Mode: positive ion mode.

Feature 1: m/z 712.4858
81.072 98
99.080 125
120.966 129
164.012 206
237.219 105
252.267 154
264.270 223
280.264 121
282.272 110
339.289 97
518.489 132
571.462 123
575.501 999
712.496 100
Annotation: Losses from the precursor: C2H8NO4P to 571.462. Tentatively the lipid PE 34:4 (C39H70NO8P, [M+H]+). A better scan would help confirm this. Confidence 0.54. tR 10.8 min.

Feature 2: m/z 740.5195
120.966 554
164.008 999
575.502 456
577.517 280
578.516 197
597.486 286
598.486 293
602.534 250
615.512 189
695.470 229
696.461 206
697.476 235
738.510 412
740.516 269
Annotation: Tentatively the lipid PE 34:1 (C39H76NO8P, [M+Na]+). Confidence 0.58. tR 11.4 min.

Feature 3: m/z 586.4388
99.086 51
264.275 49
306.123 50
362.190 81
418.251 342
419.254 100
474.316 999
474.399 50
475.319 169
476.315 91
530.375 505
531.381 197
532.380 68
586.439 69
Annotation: Losses from the precursor: C4H8 to 530.375. Ion formula probably C38H56N3O2+. A better scan would help confirm this. tR 11.7 min.

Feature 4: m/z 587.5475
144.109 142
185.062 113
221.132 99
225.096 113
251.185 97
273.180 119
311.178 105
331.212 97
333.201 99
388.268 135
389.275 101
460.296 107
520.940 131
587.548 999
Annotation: Ion formula probably C36H72N2NaO2+. Another ion of the same compound would help confirm this. tR 10.8 min.

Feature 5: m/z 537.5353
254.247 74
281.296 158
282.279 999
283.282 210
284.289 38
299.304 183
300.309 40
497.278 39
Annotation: [M+H]+ of C34H68N2O2; a weak lead is N-[2-(hexadecanoylamino)ethyl]hexadecanamide, CCCCCCCCCCCCCCCC(=O)NCCNC(=O)CCCCCCCCCCCCCCC or something close to it. Likely class: Fatty Acyls. Confidence 0.66. tR 10.4 min.
Candidates for C34H68N2O2 [M+H]+, with the chance of each: N-[2-(hexadecanoylamino)ethyl]hexadecanamide, CCCCCCCCCCCCCCCC(=O)NCCNC(=O)CCCCCCCCCCCCCCC (0.66); none of these (0.34)

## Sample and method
Source given for the study: Homo sapiens
Mass spectrometer: maXis
Preparation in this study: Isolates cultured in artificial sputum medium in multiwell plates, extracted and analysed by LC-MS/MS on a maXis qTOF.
Medium: artificial sputum medium
Material: culture
Dataset: CF Strains ASM Media
